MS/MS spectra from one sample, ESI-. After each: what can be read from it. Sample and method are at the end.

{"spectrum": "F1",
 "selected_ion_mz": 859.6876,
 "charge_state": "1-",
 "peak_list": [[168.0422,14,"C4H11NO4P-"],[799.6661,100,"C46H92N2O6P- loss of C2H4O2"],[800.6157,1]]}
Annotation: Tentatively the lipid PE-Cer 44:1;O2 (C46H93N2O6P, [M+CH3COO]-). Estimated probability 0.65. RT = 9.7 min Collision energy 35.

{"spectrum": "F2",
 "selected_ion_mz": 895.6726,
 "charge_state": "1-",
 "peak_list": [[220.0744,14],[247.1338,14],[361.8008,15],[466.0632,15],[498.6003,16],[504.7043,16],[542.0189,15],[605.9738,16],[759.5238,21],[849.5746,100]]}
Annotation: Ion formula probably C48H97ClN2O8P-. Another ion of the same compound would help confirm this. Some main peaks are unassigned, so the spectrum may be mixed. RT = 9.7 min Collision energy 35.

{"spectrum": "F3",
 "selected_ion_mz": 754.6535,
 "peak_list": [[139.9667,3],[142.0814,4],[145.0767,4],[169.8978,4],[179.1186,4],[333.0021,4],[337.3453,7,"C23H45O-"],[496.4376,5,"C30H58NO4-"],[514.1193,5],[708.6481,100,"C44H86NO5- loss of CH2O2"]]}
Annotation: Composition C45H88NO7-; not identified further. Likely class: Sphingolipids. A better scan would help confirm this. Estimated probability 0.98. RT = 9.7 min Collision energy 35.

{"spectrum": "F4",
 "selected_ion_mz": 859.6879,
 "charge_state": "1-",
 "peak_list": [[168.0423,13,"C4H11NO4P-"],[799.6667,100,"C46H92N2O6P- loss of C2H4O2"],[859.6863,1,"precursor"]]}
Annotation: Ion C48H96N2O8P-, likely [M+HCOO]- of C47H95N2O6P; structure open. Estimated probability 0.90. RT = 9.7 min Collision energy 35.

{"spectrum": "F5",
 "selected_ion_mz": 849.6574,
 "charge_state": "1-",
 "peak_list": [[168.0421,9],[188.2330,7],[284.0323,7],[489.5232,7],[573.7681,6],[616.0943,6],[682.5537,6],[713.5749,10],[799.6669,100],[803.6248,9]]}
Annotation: Ion formula probably C47H95ClN2O6P-. RT = 9.7 min Collision energy 35.

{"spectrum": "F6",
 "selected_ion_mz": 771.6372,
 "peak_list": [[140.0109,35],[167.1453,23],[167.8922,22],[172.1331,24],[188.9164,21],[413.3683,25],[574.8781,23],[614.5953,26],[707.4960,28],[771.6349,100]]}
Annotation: Tentatively the lipid PE-Cer 42:1;O2 (C44H89N2O6P, [M-H]-). RT = 9.7 min Collision energy 35.

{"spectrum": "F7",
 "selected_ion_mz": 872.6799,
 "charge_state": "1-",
 "peak_list": [[115.9633,12],[148.8178,15],[182.0228,14],[187.1546,18],[222.0304,15],[289.6864,18],[570.9404,18],[646.6113,22,"C42H80NO3-"],[649.1005,18],[826.6751,100,"C48H92NO9- loss of CH2O2"]]}
Annotation: Ion formula probably C49H94NO11-. A better scan would help confirm this. Estimated probability 0.73. RT = 9.7 min Collision energy 35.

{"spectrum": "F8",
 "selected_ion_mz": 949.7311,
 "peak_list": [[126.0267,19],[139.9330,18],[149.9690,18],[159.1971,22],[220.1011,22],[255.2314,84,"C16H31O2-"],[259.1764,23],[281.2468,100,"C18H33O2-"],[325.3110,27,"C21H41O2-"],[544.6436,25]]}
Annotation: Ion formula probably C56H101O11-. RT = 9.8 min Collision energy 35.

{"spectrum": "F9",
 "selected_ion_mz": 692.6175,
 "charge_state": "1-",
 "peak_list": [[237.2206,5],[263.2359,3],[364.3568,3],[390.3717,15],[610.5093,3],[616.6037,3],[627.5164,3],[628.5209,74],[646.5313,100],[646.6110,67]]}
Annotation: Composition C43H82NO5-; not identified further. Another ion of the same compound would help confirm this. Some main peaks are unassigned, so the spectrum may be mixed. RT = 9.8 min Collision energy 35.

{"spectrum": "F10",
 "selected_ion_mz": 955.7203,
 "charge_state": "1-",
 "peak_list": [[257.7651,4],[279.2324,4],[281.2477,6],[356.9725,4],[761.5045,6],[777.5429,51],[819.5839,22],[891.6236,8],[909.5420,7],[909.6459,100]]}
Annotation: Ion formula probably C56H100NaO10-. Another ion of the same compound would help confirm this. Some main peaks are unassigned, so the spectrum may be mixed. RT = 9.7 min Collision energy 35.

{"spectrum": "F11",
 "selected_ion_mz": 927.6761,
 "peak_list": [[112.9849,100,"C2H2NaO4-"],[281.1424,31],[318.0336,29],[400.9964,32],[401.0266,33],[648.5808,33],[742.6522,37],[799.6669,65],[821.5826,52],[881.6124,53]]}
Annotation: Ion formula probably C49H97N2NaO10P-. Another ion of the same compound would help confirm this. Estimated probability 0.84. RT = 9.8 min Collision energy 35.

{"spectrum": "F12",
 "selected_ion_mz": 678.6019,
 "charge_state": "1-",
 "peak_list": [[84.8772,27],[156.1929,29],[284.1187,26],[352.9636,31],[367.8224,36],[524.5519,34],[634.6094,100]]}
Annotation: Likely inorganic or metal-containing ion. Estimated probability 0.65. RT = 9.7 min Collision energy 35.

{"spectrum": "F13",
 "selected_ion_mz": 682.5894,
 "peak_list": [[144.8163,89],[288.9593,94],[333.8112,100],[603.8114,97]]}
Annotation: Likely inorganic or metal-containing ion. Estimated probability 0.65. RT = 9.8 min Collision energy 35.

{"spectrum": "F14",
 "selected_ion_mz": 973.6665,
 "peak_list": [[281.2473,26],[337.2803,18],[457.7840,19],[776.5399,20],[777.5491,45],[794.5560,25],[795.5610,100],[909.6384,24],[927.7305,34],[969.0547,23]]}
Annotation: No formula scored well. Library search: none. The spectrum may be mixed. RT = 9.7 min Collision energy 35.

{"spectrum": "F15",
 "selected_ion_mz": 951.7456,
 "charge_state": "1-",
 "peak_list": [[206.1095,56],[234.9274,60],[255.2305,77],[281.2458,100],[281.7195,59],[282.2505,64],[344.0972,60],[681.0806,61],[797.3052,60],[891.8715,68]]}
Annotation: Ion formula probably C63H99O6-. A better scan would help confirm this. Some main peaks are unassigned, so the spectrum may be mixed. RT = 9.8 min Collision energy 35.

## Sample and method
Organism or sample type: Homo sapiens
Mass spectrometer: Obitrap ID-X Tribrid
Method: HILIC, negative ESI, metabolomics
Time: 2-10 days (fresh, pre-placement)
Clinical group: deceased body donor
Material: tibial bone
Decomposition stage: Fresh
Data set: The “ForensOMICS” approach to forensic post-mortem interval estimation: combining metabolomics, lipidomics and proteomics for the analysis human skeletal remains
